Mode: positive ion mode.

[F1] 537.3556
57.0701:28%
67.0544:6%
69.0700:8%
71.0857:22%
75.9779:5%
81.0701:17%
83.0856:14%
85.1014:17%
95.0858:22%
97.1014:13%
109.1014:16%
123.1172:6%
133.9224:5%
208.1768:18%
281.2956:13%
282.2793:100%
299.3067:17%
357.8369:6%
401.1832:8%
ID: The ion is C29H54KO6+. Class: Glycerolipids. This ion alone may not settle the call. Estimated probability 0.94. RT 24.5 min.
Annotated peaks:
- 123.1172 C9H15+
- 109.1014 C8H13+
- 97.1014 C7H13+
- 95.0858 C7H11+
- 85.1014 C6H13+
- 83.0856 C6H11+
- 81.0701 C6H9+
- 71.0857 C5H11+
- 69.0700 C5H9+
- 67.0544 C5H7+
- 57.0701 C4H9+

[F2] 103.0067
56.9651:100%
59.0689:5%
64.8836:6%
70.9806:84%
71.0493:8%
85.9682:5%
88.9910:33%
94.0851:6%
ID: Probably not a sample metabolite as such: calcium adduct ion, CaC2H7O2+. Estimated probability 0.87. RT 24.5 min.

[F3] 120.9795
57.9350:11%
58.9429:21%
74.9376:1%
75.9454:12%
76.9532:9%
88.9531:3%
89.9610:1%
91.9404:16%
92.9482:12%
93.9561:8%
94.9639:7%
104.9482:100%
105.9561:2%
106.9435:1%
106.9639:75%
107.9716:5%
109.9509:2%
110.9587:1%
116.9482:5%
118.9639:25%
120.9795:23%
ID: Likely inorganic or metal-containing ion. Estimated probability 0.80. RT 24.5 min.

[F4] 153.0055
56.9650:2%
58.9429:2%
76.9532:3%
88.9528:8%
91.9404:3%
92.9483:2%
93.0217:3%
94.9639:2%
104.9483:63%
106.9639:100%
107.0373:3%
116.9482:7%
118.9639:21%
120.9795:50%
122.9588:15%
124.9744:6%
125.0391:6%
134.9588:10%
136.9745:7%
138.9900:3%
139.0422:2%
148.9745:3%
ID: Likely inorganic or metal-containing ion. Estimated probability 0.80. RT 24.5 min.

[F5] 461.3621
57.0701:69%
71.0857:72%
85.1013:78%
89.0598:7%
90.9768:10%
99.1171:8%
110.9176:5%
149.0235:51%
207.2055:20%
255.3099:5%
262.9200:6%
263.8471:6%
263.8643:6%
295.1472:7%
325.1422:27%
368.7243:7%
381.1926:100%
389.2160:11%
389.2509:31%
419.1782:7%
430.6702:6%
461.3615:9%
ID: The ion is C29H49O4+. Class: Benzene and substituted derivatives. Estimated probability 0.97. RT 24.6 min.
Annotated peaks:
- 461.3615 precursor
- 149.0235 C8H5O3+
- 99.1171 C7H15+
- 85.1013 C6H13+
- 71.0857 C5H11+
- 57.0701 C4H9+

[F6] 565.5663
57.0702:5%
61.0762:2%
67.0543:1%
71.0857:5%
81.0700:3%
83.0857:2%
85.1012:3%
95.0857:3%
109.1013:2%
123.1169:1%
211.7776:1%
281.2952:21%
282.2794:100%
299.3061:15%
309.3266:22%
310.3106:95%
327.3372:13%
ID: [M+H]+ of C36H72N2O2; probably N-[2-(hexadecanoylamino)ethyl]octadecanamide, CCCCCCCCCCCCCCCCCC(=O)NCCNC(=O)CCCCCCCCCCCCCCC or a near isomer. Class: Fatty Acyls. Estimated probability 0.73. RT 24.6 min.
Chance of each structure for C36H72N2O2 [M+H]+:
- N-[2-(hexadecanoylamino)ethyl]octadecanamide, CCCCCCCCCCCCCCCCCC(=O)NCCNC(=O)CCCCCCCCCCCCCCC, p=73%
- other, p=27%
Annotated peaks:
- 327.3372 C20H43N2O+
- 310.3106 C20H40NO+
- 309.3266 C20H41N2+
- 299.3061 C18H39N2O+
- 282.2794 C18H36NO+
- 281.2952 C18H37N2+
- 71.0857 C5H11+
- 57.0702 C4H9+

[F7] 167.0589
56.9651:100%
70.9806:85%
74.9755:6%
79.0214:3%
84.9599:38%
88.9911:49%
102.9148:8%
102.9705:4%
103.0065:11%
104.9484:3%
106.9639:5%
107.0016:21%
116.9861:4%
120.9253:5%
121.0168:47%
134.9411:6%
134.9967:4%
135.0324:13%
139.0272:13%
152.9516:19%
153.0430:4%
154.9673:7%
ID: Neutral losses: C2H4 to 139.0272, CH4O to 135.0324, C2H6O to 121.0168. Formula: undetermined. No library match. RT 24.6 min.

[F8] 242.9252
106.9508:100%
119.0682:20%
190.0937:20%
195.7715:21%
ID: Likely inorganic or metal-containing ion. Estimated probability 0.65. RT 24.6 min.

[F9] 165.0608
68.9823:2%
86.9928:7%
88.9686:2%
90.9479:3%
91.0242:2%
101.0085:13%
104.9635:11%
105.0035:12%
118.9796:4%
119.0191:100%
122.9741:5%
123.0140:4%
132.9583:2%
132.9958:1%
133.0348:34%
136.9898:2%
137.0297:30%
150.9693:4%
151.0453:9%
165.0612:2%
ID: Probably not a sample metabolite as such: magnesium adduct ion, MgC4H13O5+. Estimated probability 0.94. RT 24.6 min.

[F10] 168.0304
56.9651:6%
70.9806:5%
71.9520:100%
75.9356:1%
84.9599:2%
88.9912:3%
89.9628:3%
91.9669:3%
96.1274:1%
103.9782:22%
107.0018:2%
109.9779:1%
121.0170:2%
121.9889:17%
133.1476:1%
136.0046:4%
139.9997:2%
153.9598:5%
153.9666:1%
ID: Likely inorganic or metal-containing ion. Estimated probability 0.80. RT 24.6 min.

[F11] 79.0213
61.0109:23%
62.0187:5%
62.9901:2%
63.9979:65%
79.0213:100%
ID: C2H6OS, seen as [M+H]+; assigned to Dimethyl sulfoxide, C[S+](C)[O-]. Estimated probability 0.90. RT 24.6 min.
Chance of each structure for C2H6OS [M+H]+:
- Dimethyl sulfoxide, C[S+](C)[O-], p=90%
- other, p=10%
Annotated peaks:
- 79.0213 precursor
- 61.0109 C2H5S+ (loss of H2O)

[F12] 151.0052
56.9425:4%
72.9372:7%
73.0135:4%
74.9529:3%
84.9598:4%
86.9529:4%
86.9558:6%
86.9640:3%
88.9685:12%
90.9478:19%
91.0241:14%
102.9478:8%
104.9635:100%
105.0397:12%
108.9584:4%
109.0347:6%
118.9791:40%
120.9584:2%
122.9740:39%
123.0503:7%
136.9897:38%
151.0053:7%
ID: Probably not a sample metabolite as such: iron adduct ion, FeC3H11O3+. Estimated probability 0.97. RT 24.6 min.

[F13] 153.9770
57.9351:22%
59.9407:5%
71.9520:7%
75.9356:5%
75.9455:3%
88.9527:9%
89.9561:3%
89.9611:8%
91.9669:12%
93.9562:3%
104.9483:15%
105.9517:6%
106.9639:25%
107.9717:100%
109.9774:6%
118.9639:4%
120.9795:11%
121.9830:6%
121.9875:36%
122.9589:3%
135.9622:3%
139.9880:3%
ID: Likely inorganic or metal-containing ion. Estimated probability 0.80. RT 24.6 min.

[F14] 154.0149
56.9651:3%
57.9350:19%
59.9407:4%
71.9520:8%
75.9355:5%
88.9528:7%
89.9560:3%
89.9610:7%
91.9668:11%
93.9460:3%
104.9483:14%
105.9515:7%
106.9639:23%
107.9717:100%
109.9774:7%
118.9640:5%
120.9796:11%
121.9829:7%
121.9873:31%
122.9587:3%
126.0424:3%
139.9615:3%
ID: Likely inorganic or metal-containing ion. Estimated probability 0.80. RT 24.6 min.

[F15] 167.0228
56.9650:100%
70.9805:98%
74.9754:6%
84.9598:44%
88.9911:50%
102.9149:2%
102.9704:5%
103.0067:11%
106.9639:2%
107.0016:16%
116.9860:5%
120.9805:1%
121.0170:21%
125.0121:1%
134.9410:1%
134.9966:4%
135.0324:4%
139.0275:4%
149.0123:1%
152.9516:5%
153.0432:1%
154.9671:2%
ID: Likely inorganic or metal-containing ion. Estimated probability 0.80. RT 24.7 min.

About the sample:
Mass spectrometer: Q Exactive HF
Preparation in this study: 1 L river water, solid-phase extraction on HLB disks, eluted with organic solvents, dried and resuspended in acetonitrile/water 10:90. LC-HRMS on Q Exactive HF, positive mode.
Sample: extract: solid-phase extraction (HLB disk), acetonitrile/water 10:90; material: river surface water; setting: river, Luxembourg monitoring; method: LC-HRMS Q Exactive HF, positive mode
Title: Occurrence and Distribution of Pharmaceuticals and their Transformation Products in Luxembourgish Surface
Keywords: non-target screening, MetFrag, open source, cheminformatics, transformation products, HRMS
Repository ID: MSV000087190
